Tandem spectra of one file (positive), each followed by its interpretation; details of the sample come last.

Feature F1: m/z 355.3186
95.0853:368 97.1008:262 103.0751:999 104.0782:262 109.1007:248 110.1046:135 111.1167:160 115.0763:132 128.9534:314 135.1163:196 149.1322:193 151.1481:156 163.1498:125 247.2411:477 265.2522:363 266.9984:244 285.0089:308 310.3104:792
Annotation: Tentative composition C22H43O3+. Likely class: Fatty Acyls. Estimated probability 0.77. Retention 1994 s.
Assigned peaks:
  265.2522 C18H33O+ (loss of C4H10O2)
  151.1481 C11H19+
  149.1322 C11H17+
  135.1163 C10H15+
  115.0763 C6H11O2+
  111.1167 C8H15+
  109.1007 C8H13+
  103.0751 C5H11O2+
  97.1008 C7H13+
  95.0853 C7H11+
Candidates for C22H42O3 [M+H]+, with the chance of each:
  0.07 2-hydroxybutyl (Z)-octadec-9-enoate, CCCCCCCCC=CCCCCCCCC(=O)OCC(O)CC
  0.06 (3-hydroxy-2-methylpropyl) (E)-octadec-9-enoate, CCCCCCCCC=CCCCCCCCC(=O)OCC(C)CO
  0.05 1-hydroxybutan-2-yl (Z)-octadec-9-enoate, CCCCCCCCC=CCCCCCCCC(=O)OC(CC)CO
  0.04 2-hydroxybutyl (Z)-octadec-11-enoate, CCCCCCC=CCCCCCCCCCC(=O)OCC(O)CC
  0.04 2-hydroxybutyl (Z)-octadec-6-enoate, CCCCCCCCCCCC=CCCCCC(=O)OCC(O)CC
  0.74 none of these

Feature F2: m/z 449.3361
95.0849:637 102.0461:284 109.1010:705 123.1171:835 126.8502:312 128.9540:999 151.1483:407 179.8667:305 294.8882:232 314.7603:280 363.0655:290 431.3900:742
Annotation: Tentative composition C26H45N2O4+. This scan alone may not settle the call. Retention 2003 s.

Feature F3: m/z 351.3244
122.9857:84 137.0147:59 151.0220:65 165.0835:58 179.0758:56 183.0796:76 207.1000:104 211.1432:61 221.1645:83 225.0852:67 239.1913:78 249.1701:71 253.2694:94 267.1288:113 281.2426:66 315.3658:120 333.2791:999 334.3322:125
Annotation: The ion is C23H43O2+. This scan alone may not settle the call. Some main peaks are unassigned, so the spectrum may be mixed. Retention 2028 s.

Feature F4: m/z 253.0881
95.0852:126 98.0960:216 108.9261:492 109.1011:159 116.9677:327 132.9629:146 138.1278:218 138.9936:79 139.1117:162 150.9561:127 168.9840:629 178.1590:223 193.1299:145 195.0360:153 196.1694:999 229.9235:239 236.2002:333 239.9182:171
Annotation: Low-mass fragments fit 139.1117 C9H15O+, 109.1011 C8H13+, 95.0852 C7H11+. Formula: undetermined. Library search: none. Retention 2036 s.

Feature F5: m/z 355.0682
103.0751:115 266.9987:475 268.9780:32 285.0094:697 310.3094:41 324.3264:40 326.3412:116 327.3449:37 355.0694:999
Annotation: Likely siloxane background ion. Estimated probability 0.95. Retention 2048 s.

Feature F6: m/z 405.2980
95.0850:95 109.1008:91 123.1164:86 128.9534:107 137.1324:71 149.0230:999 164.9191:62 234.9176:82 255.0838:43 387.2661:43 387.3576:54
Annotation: Tentative composition C25H41O4+. This scan alone may not settle the call. Estimated probability 0.79. Retention 2052 s.
Assigned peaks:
  149.0230 C8H5O3+
  137.1324 C10H17+
  123.1164 C9H15+
  109.1008 C8H13+
  95.0850 C7H11+

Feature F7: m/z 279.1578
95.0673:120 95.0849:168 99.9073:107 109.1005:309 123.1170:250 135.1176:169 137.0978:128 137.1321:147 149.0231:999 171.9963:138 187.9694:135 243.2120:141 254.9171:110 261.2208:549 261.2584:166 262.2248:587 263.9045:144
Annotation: The ion is C16H23O4+. This scan alone may not settle the call. Retention 2055 s.

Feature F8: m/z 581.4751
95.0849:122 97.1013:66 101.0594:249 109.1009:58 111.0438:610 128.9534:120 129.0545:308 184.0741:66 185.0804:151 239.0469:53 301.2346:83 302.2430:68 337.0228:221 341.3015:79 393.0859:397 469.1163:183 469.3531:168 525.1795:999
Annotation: Low-mass fragments fit 129.0545 C6H9O3+, 111.0438 C6H7O2+, 109.1009 C8H13+, 101.0594 C5H9O2+, 97.1013 C7H13+, 95.0849 C7H11+. Formula: undetermined. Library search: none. Retention 2064 s.

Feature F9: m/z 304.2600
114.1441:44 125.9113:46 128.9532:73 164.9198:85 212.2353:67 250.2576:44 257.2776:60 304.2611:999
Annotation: Tentative composition C18H35NNaO+. This ion alone may not settle the call. Retention 2081 s.

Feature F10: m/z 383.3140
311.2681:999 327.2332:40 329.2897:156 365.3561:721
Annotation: The ion is C23H43O4+. This scan alone may not settle the call. Some main peaks are unassigned, so the spectrum may be mixed. Retention 2107 s.

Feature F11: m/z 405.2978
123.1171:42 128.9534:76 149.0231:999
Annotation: Ion C25H41O4+, likely [M+H]+ of C25H40O4; structure open. Likely class: Benzene and substituted derivatives. Estimated probability 0.72. Retention 2112 s.
Assigned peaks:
  149.0231 C8H5O3+
  123.1171 C9H15+

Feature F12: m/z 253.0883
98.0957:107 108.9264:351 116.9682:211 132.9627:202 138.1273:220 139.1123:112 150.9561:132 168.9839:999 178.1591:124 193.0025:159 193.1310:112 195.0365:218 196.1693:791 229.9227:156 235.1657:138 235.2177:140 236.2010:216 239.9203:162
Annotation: Low-mass fragments fit 139.1123 C9H15O+. Formula: undetermined. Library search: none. Retention 2129 s.

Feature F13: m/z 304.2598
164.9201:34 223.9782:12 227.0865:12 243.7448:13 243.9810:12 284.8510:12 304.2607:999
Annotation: Tentative composition C18H35NNaO+. This ion alone may not settle the call. Retention 2148 s.

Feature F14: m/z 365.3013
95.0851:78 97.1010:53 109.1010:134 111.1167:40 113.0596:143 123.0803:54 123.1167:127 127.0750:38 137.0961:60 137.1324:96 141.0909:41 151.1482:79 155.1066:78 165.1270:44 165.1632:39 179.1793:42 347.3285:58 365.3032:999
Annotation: Tentative composition C21H42NaO3+. This ion alone may not settle the call. Estimated probability 0.61. Retention 2155 s.
Assigned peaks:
  365.3032 precursor
  179.1793 C13H23+ (loss of C8H19NaO3)
  165.1632 C12H21+
  165.1270 C11H17O+
  155.1066 C9H15O2+
  151.1482 C11H19+
  141.0909 C8H13O2+
  137.1324 C10H17+
  137.0961 C9H13O+
  127.0750 C7H11O2+
  123.1167 C9H15+
  123.0803 C8H11O+
  113.0596 C6H9O2+
  111.1167 C8H15+
  109.1010 C8H13+
  97.1010 C7H13+
  95.0851 C7H11+

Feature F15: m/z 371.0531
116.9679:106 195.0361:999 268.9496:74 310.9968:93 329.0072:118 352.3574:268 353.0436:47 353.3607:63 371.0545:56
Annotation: Likely metal adduct ion. Estimated probability 0.78. Retention 2159 s.

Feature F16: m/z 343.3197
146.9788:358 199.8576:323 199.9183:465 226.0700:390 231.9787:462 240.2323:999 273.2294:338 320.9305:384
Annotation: Tentative composition C21H43O3+. This scan alone may not settle the call. Retention 2168 s.

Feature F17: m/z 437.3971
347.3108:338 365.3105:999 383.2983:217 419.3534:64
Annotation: Tentative composition C28H53O3+. This scan alone may not settle the call. Some main peaks are unassigned, so the spectrum may be mixed. Retention 2174 s.

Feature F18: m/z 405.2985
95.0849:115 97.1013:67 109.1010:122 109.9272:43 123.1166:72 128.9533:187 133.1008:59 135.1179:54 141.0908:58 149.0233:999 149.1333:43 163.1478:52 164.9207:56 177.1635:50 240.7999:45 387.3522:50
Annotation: Tentative composition C25H41O4+. Likely class: Benzene and substituted derivatives. Estimated probability 0.69. Retention 2185 s.
Assigned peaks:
  177.1635 C13H21+
  163.1478 C12H19+
  149.1333 C11H17+
  149.0233 C8H5O3+
  141.0908 C8H13O2+
  133.1008 C10H13+
  123.1166 C9H15+
  109.1010 C8H13+
  97.1013 C7H13+
  95.0849 C7H11+

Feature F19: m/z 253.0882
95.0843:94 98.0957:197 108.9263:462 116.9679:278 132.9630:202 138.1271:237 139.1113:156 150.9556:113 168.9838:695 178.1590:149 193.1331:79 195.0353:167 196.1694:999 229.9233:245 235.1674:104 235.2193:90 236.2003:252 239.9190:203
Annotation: Formula: undetermined. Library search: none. Retention 2191 s.

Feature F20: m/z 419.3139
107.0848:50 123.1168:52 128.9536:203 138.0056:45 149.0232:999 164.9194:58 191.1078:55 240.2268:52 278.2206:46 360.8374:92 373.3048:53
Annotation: Ion C26H43O4+, likely [M+H]+ of C26H42O4; structure open. Likely class: Benzene and substituted derivatives. Estimated probability 0.87. Retention 2195 s.
Assigned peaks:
  149.0232 C8H5O3+
  123.1168 C9H15+
  107.0848 C8H11+
Candidates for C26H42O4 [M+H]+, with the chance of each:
  0.21 Diisononyl phthalate, CC(C)CCCCCCOC(=O)c1ccccc1C(=O)OCCCCCCC(C)C
  0.06 Octyl decyl phthalate, CCCCCCCCCCOC(=O)c1ccccc1C(=O)OCCCCCCCC
  0.04 2-O-(5-methylhexyl) 1-O-undecyl benzene-1,2-dicarboxylate, CCCCCCCCCCCOC(=O)c1ccccc1C(=O)OCCCCC(C)C
  0.04 1-O-dodecyl 2-O-(4-methylpentyl) benzene-1,2-dicarboxylate, CCCCCCCCCCCCOC(=O)c1ccccc1C(=O)OCCCC(C)C
  0.03 Dinonyl phthalate, CCCCCCCCCOC(=O)c1ccccc1C(=O)OCCCCCCCCC
  0.62 none of these

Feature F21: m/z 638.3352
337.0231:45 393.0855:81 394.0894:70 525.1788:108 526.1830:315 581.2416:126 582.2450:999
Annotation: Tentative composition C33H54NO7P2+. This ion alone may not settle the call. Some main peaks are unassigned, so the spectrum may be mixed. Retention 2209 s.

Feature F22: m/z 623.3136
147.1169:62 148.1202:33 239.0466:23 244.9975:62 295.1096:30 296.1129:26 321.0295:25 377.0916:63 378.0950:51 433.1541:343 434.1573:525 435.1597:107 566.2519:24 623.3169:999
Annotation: Tentative composition C33H51O7P2+. What was isolated is the M+2 isotope of that ion. Retention 2214 s.

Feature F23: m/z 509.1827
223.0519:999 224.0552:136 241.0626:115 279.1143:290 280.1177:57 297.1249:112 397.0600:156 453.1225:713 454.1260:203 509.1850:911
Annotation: Likely metal adduct ion. Estimated probability 0.66. Retention 2221 s.

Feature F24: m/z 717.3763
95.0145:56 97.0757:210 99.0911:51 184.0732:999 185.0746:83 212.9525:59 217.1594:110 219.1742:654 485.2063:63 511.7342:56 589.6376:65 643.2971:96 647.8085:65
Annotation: Low-mass fragments fit 99.0911 C5H11N2+, 97.0757 C5H9N2+. Formula: undetermined. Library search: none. Retention 2243 s.

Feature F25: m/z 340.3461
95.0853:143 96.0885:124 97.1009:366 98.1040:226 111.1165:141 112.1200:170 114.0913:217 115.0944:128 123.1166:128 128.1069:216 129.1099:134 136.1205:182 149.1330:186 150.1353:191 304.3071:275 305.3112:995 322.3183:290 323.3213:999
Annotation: Precursor loses NH3 to 323.3213, H2O + NH3 to 305.3112. Low-mass fragments fit 128.1069 C7H14NO+, 123.1166 C9H15+, 114.0913 C6H12NO+, 111.1165 C8H15+, 97.1009 C7H13+, 95.0853 C7H11+. Formula: undetermined. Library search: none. Retention 2251 s.

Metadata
Source: Homo sapiens
Instrument: LTQ Orbitrap Velos
Study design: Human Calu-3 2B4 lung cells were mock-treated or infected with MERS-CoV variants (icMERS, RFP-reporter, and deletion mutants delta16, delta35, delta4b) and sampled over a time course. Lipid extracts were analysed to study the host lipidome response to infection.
Sample: material: Calu-3 2B4 cells; method: lipidomics, positive mode; treatment: MERS-CoV delta16 mutant infection; time: 12 hours
Data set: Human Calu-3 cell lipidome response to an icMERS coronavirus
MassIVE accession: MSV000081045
